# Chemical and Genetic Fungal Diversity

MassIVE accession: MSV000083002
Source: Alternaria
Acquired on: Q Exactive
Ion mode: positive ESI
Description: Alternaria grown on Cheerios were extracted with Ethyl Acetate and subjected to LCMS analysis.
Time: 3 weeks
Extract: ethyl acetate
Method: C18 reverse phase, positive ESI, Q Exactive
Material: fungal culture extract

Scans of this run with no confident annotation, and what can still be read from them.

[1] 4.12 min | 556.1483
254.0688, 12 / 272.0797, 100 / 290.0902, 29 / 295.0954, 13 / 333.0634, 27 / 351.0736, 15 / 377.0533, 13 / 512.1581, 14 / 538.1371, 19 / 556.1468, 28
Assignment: Candidate ion formulas, none certain: C29H28NNaO7P+ (score 0.48, explains 100%). Precursor loses H2O to 538.1371, CO2 to 512.1581.

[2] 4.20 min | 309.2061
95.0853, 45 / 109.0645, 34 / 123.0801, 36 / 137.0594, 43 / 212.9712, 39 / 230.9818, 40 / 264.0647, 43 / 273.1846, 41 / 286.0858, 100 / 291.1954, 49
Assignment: Ion formula C18H29O4+; adduct and structure open. A better scan would help confirm this. Estimated probability 0.93.
Peak formulas, by exact mass: 95.0853 C7H11+; 109.0645 C7H9O+; 123.0801 C8H11O+ loss of C10H18O3; 137.0594 C8H9O2+ loss of C10H20O2; 273.1846 C18H25O2+ loss of 2 H2O; 291.1954 C18H27O3+ loss of H2O

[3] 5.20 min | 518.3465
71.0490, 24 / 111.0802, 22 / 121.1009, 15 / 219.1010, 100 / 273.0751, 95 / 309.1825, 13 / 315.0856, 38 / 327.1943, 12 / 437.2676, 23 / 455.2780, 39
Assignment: Best ion formula, uncertain: C30H48NO6+. Estimated probability 0.57.
Peak formulas, by exact mass: 71.0490 C4H7O+; 111.0802 C7H11O+; 121.1009 C9H13+; 219.1010 C13H15O3+; 273.0751 C15H13O5+; 327.1943 C21H27O3+ loss of C9H21NO3; 437.2676 C28H37O4+ loss of C2H11NO2; 455.2780 C28H39O5+ loss of C2H9NO

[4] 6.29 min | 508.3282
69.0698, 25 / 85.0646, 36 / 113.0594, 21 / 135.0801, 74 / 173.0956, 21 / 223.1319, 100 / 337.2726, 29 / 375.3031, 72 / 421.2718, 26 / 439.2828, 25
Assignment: Small ions: 135.0801 C9H11O+, 113.0594 C6H9O2+, 85.0646 C5H9O+, 69.0698 C5H9+.

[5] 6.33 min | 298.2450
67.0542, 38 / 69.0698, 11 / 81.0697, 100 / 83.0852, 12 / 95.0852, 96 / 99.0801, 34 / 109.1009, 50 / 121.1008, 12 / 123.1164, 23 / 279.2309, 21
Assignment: Ion formula C18H33O3+; adduct and structure open. The selected precursor is its M+1 isotope peak. Estimated probability 0.96.

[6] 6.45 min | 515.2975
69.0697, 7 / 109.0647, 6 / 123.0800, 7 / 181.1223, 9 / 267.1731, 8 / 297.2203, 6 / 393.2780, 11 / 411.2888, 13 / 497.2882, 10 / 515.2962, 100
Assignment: Best ion formula, uncertain: C28H44NaO7+. This ion alone may not settle the call. Estimated probability 0.58.
Peak formulas, by exact mass: 69.0697 C5H9+; 109.0647 C7H9O+; 123.0800 C8H11O+; 181.1223 C11H17O2+; 267.1731 C19H23O+; 297.2203 C21H29O+; 393.2780 C27H37O2+ loss of CH7NaO5; 411.2888 C27H39O3+ loss of CH5NaO4; 515.2962 precursor

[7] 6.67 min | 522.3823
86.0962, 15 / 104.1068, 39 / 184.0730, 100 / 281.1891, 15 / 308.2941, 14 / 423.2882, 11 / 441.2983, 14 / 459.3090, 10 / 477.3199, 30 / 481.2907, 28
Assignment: Small ions: 104.1068 C5H14NO+, 86.0962 C5H12N+. Commonly read as 104.1068 (choline), though other structures fit.

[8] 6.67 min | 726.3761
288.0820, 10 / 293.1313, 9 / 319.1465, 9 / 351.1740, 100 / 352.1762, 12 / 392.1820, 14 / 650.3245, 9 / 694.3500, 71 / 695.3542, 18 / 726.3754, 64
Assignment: Candidate ion formulas, none certain: C33H57N3NaO13+ (score 0.51, explains 90%). Top candidate: [M+Na]+ of C33H57N3O13. Under C33H57N3NaO13+: peaks explained: 694.3500 C32H53N3NaO12+, 288.0820 C10H14N3O7+. Precursor loses CH4O to 694.3500.

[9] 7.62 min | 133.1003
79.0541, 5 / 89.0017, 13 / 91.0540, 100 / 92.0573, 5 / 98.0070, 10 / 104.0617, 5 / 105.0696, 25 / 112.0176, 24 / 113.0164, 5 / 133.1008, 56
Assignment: Ion formula C10H13+; adduct and structure open. A better scan would help confirm this. Estimated probability 0.96.
Peak formulas, by exact mass: 79.0541 C6H7+ loss of C4H6; 91.0540 C7H7+ loss of C3H6; 105.0696 C8H9+ loss of C2H4; 133.1008 precursor

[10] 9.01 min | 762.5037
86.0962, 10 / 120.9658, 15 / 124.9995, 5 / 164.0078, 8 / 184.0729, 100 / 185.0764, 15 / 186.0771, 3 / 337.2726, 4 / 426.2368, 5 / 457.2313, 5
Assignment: Best ion formula, uncertain: C41H74NNaO8P+. A better scan would help confirm this. Estimated probability 0.75.
Peak formulas, by exact mass: 86.0962 C5H12N+; 164.0078 C2H8NNaO4P+; 426.2368 C20H38NNaO5P+; 457.2313 C21H39NaO7P+

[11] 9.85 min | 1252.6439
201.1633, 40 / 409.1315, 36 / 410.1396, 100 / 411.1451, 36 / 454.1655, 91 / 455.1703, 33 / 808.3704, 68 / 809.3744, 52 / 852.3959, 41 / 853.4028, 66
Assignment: Unknown.

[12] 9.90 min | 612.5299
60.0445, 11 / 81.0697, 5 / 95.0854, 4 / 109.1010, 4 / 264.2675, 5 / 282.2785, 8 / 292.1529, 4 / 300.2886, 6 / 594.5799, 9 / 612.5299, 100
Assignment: Likely formula C38H71NO3 ([M+Na]+, ion C38H71NNaO3+). This ion alone may not settle the call. Estimated probability 0.79.
Peak formulas, by exact mass: 60.0445 C2H6NO+; 81.0697 C6H9+; 95.0854 C7H11+; 109.1010 C8H13+; 264.2675 C18H34N+; 282.2785 C18H36NO+; 300.2886 C18H38NO2+; 612.5299 precursor

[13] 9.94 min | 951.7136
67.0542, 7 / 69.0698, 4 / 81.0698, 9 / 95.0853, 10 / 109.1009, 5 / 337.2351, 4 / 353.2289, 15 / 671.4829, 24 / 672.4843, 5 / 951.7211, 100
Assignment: Small ions: 109.1009 C8H13+, 95.0853 C7H11+, 81.0698 C6H9+, 69.0698 C5H9+, 67.0542 C5H7+.

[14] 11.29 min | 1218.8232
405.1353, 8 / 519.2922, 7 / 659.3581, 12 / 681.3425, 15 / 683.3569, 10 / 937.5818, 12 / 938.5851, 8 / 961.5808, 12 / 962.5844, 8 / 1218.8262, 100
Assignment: Unassigned.
